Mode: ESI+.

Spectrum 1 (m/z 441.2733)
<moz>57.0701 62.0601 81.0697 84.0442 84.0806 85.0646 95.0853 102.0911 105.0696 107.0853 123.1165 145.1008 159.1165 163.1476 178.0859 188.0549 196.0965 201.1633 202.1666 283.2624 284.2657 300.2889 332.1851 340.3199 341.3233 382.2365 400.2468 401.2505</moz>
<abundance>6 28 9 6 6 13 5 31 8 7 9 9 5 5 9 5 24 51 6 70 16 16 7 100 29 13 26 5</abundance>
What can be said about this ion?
Best ion formula, uncertain: C26H37N2O4+. This ion alone may not settle the call. tR 436 s.

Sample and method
Instrument: Q Exactive
Study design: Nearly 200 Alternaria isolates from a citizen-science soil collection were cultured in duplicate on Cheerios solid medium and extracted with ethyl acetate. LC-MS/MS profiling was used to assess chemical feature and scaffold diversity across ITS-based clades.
Time: 3 weeks
Run type: medium control
Material: fungal culture extract
Method: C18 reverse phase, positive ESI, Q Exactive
Extract: ethyl acetate
Title: Chemical and Genetic Fungal Diversity
Keywords: LCMS, ALTERNARIA
